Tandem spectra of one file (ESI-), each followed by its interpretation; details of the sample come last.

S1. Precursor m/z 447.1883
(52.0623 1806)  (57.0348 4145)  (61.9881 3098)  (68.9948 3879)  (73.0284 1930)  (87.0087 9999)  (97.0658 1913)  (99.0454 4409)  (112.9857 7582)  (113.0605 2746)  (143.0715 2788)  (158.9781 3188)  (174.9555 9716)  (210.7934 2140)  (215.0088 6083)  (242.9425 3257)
Small ions: 143.0715 C7H11O3-, 99.0454 C5H7O2-, 97.0658 C6H9O-, 87.0087 C3H3O3-, 57.0348 C3H5O-. The spectrum may be mixed. Elutes at 12.3 min. Collision energy 28.

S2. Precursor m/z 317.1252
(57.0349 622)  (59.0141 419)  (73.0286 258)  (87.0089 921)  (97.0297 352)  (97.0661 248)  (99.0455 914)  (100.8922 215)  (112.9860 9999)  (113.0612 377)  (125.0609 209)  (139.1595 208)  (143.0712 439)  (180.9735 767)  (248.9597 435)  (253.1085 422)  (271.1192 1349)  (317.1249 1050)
Ion formula C14H21O8-; adduct and structure open. Another ion of the same compound would help confirm this. Much of the strong signal is not assigned to this ion. The spectrum may be mixed. Elutes at 12.3 min. Collision energy 28.

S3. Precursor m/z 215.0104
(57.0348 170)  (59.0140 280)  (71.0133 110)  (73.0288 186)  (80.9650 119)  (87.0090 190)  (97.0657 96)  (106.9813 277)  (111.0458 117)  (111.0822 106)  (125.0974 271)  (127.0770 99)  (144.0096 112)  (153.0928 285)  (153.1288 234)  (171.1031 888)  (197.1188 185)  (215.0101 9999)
Small ions: 111.0458 C6H7O2-, 87.0090 C3H3O3-, 59.0140 C2H3O2-, 57.0348 C3H5O-. The spectrum may be mixed. Elutes at 12.3 min. Collision energy 28.

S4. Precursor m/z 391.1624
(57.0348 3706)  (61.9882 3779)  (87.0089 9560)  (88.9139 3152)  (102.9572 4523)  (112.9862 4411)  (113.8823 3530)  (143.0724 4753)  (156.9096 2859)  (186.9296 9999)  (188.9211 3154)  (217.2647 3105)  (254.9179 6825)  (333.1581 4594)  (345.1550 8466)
Ion formula probably C17H27O10-. Another ion of the same compound would help confirm this. Much of the strong signal is not assigned to this ion. The spectrum may be mixed. Elutes at 12.4 min. Collision energy 28.

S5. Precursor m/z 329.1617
(57.0347 1001)(C3H5O-)  (59.0142 643)(C2H3O2-)  (83.9720 892)  (87.0089 4340)(C3H3O3-)  (97.0660 1128)(C6H9O-)  (99.0454 839)(C5H7O2-)  (112.9857 1066)  (126.1039 651)  (143.0595 677)  (143.0715 4094)(C7H11O3-)  (155.0725 772)(C8H11O3-)  (217.2555 1227)  (260.8725 741)  (290.7614 759)  (300.9730 897)  (329.1614 9999)(C16H25O7- (precursor))
Ion formula probably C16H25O7-. This scan alone may not settle the call. Estimated probability 0.88. The spectrum may be mixed. Elutes at 12.4 min. Collision energy 28.

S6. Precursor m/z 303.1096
(57.0347 2999)(C3H5O-)  (59.0140 9999)(C2H3O2-)  (66.9766 2897)  (87.0087 7611)(C3H3O3-)  (99.0453 3595)(C5H7O2-)  (111.0459 3025)(C6H7O2-)  (113.0610 3723)(C6H9O2-)  (155.0711 2833)(C8H11O3-)  (216.8951 3824)  (257.1031 6616)(C12H17O6-)  (259.2422 5551)  (303.1082 8325)(C13H19O8- (precursor))
Ion formula probably C13H19O8-. Another ion of the same compound would help confirm this. Estimated probability 0.87. The spectrum may be mixed. Elutes at 12.5 min. Collision energy 28.

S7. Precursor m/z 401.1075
(59.0139 993)(C2H3O2-)  (68.9948 3864)  (87.0085 939)(C3H3O3-)  (89.1102 709)  (97.0660 677)(C6H9O-)  (112.9859 9999)(C2F3O2-)  (167.8817 715)  (197.0835 732)(C7H14FO5-)  (217.1065 1593)(C8H16F3O3-)  (249.9212 807)  (296.7086 664)  (300.9732 773)  (330.3323 823)
Ion formula probably C15H20F3O9-. Another ion of the same compound would help confirm this. Estimated probability 0.66. The spectrum may be mixed. Elutes at 12.5 min. Collision energy 28.

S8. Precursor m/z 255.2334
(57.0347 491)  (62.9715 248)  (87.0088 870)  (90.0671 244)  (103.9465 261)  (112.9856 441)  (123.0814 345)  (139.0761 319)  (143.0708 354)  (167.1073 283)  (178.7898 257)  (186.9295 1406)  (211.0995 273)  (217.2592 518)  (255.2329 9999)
Ion formula probably C16H31O2-. Possibly formed in the source. The spectrum may be mixed. Elutes at 12.5 min. Collision energy 28.

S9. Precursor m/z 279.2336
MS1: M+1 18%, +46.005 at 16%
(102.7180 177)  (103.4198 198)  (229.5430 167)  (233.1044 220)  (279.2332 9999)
Ion formula probably C18H31O2-. This scan alone may not settle the call. Elutes at 12.6 min. Collision energy 28.

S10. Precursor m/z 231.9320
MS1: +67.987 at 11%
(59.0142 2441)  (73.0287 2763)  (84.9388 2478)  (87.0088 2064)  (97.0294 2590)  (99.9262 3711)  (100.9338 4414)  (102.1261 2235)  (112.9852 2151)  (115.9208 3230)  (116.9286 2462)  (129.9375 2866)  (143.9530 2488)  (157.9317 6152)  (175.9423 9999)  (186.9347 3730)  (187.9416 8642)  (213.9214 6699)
Reads as inorganic or metal-containing ion. Estimated probability 0.80. Elutes at 12.6 min. Collision energy 28.

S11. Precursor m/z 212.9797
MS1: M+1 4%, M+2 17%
(87.0088 273)  (118.9241 211)  (125.0974 247)  (139.1128 174)  (145.0511 107)  (151.1126 174)  (168.9896 9999)(C3F7-)  (169.0867 388)  (169.1237 270)  (169.9942 136)  (212.9795 153)(C4F7O2- (precursor))
[M-H]- of C4HF7O2; best candidate, uncertain: PFBA, O=C(O)C(F)(F)C(F)(F)C(F)(F)F. Class: Alkyl halides. Estimated probability 0.58. Elutes at 12.6 min. Collision energy 28.
Chance of each structure for C4HF7O2 [M-H]-: PFBA, O=C(O)C(F)(F)C(F)(F)C(F)(F)F 58% | none of these 42%

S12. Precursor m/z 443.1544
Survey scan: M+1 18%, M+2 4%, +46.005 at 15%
(59.0136 562)(C2H3O2-)  (63.9913 482)  (68.9950 3593)(CH2NaO2-)  (84.0085 731)  (112.9858 9999)(C2H2NaO4-)  (135.0151 569)  (172.9818 600)  (205.2052 605)  (300.9562 853)
Ion formula probably C18H28NaO11-. Another ion of the same compound would help confirm this. Estimated probability 0.56. Elutes at 12.7 min. Collision energy 28.

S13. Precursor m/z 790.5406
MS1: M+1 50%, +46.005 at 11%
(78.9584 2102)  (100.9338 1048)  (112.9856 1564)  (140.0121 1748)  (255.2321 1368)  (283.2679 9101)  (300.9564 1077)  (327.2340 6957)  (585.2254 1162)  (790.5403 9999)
Ion formula C45H77NO8P-; adduct and structure open. Elutes at 12.8 min. Collision energy 28.

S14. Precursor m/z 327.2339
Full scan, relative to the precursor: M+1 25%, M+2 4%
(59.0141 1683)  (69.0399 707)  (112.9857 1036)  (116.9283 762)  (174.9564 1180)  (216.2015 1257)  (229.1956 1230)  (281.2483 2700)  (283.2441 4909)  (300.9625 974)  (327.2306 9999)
Precursor loses CO2 to 283.2441. Small ions: 59.0141 C2H3O2-. Elutes at 12.8 min. Collision energy 28.

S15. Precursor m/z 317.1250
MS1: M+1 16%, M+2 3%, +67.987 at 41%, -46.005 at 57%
(57.0348 3718)(C3H5O-)  (59.0141 3686)(C2H3O2-)  (73.0291 1456)(C3H5O2-)  (87.0087 5624)(C3H3O3-)  (95.0504 2527)(C6H7O-)  (97.0662 2490)(C6H9O-)  (99.0454 3850)(C5H7O2-)  (112.9860 8407)  (113.0616 1813)(C6H9O2-)  (143.0715 4287)(C7H11O3-)  (155.9200 1761)  (180.9132 3747)  (248.8994 3010)  (271.1194 9999)(C13H19O6-)  (300.9589 2358)  (317.1246 3613)(C14H21O8- (precursor))
Ion formula probably C14H21O8-. Another ion of the same compound would help confirm this. Estimated probability 0.67. Elutes at 12.9 min. Collision energy 28.

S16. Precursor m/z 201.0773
(57.0345 1462)(C3H5O-)  (59.0141 1874)(C2H3O2-)  (87.0089 9999)(C3H3O3-)  (92.0183 973)  (99.0454 967)(C5H7O2-)  (99.9260 2552)  (103.0039 1741)(C3H3O4-)  (113.0611 2498)(C6H9O2-)  (116.9285 5260)  (139.0773 1432)(C8H11O2-)  (139.1133 5304)  (157.0873 2125)(C8H13O3-)  (183.1024 1602)  (201.0773 5769)(C9H13O5- (precursor))
Ion formula probably C9H13O5-. This spectrum alone may not be enough to confirm it. Estimated probability 0.71. The spectrum may be mixed. Elutes at 12.9 min. Collision energy 28.

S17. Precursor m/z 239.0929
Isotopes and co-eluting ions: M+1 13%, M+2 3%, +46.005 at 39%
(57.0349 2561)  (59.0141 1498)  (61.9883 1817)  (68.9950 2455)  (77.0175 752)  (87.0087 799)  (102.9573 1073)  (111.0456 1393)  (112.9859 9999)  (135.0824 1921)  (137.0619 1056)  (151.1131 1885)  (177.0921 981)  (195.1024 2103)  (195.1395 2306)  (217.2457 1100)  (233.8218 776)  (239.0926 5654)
Ion formula C12H15O5-; adduct and structure open. Another ion of the same compound would help confirm this. Elutes at 12.9 min. Collision energy 28.

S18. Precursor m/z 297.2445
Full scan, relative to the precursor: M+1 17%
(57.0346 316)(C3H5O-)  (59.0141 475)(C2H3O2-)  (97.0654 331)(C6H9O-)  (99.9258 290)  (126.9732 283)  (217.2511 485)  (279.2334 303)(C18H31O2-)  (297.2440 9999)(C18H33O3- (precursor))
Ion formula C18H33O3-; adduct and structure open. Estimated probability 0.96. Elutes at 12.9 min. Collision energy 28.

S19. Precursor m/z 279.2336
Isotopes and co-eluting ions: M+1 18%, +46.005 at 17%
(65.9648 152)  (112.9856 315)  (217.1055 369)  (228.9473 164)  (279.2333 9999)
Ion formula probably C18H31O2-. Possibly formed in the source. Elutes at 12.9 min. Collision energy 28.

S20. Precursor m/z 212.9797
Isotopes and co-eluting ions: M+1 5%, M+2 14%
(57.0348 106)  (59.0140 174)  (85.0295 140)  (87.0089 206)  (112.9859 190)  (118.9246 1400)  (125.0615 119)  (125.0976 223)  (139.1127 135)  (151.1129 222)  (166.9943 103)  (168.9897 9999)(C3F7-)  (169.0320 104)  (169.0876 434)  (169.1235 372)  (169.9921 153)  (177.9039 205)  (197.9932 125)
[M-H]- of C4HF7O2; best candidate, uncertain: PFBA, O=C(O)C(F)(F)C(F)(F)C(F)(F)F. Estimated probability 0.57. Elutes at 13.0 min. Collision energy 28.
Chance of each structure for C4HF7O2 [M-H]-: PFBA, O=C(O)C(F)(F)C(F)(F)C(F)(F)F 57% | none of these 43%

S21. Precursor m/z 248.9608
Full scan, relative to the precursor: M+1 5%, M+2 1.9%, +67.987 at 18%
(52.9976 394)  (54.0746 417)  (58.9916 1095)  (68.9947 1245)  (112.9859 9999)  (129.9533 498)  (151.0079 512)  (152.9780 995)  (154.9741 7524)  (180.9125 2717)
Reads as inorganic or metal-containing ion. Estimated probability 0.80. Elutes at 13.1 min. Collision energy 28.

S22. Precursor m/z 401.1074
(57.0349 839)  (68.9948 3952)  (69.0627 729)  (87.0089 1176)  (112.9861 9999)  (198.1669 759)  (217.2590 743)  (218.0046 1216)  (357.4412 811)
Small ions: 87.0089 C3H3O3-, 57.0349 C3H5O-. The spectrum may be mixed. Elutes at 13.1 min. Collision energy 28.

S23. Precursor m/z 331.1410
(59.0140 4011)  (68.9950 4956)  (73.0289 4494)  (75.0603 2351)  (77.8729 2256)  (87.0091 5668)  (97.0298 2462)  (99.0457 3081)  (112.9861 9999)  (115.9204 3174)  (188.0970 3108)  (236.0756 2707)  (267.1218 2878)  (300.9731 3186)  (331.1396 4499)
Ion formula probably C15H23O8-. This scan alone may not settle the call. The spectrum may be mixed. Elutes at 13.2 min. Collision energy 28.

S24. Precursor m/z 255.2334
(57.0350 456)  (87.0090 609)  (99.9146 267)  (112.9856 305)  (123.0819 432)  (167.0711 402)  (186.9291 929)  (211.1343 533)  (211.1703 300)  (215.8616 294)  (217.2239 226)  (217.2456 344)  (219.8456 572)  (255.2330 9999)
Ion formula probably C16H31O2-. Possibly formed in the source. The spectrum may be mixed. Elutes at 13.2 min. Collision energy 28.

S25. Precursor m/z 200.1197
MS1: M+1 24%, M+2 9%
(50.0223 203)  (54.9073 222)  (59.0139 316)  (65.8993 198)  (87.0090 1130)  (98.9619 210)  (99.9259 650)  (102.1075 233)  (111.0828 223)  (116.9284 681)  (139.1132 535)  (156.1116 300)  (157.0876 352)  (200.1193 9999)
Small ions: 139.1132 C9H15O-. Elutes at 13.3 min. Collision energy 28.

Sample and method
Source: Mus musculus
Acquired on: Thermo Q Exactive HF hybrid Orbitrap
Material: liver
Medium: standard chow diet
Dataset: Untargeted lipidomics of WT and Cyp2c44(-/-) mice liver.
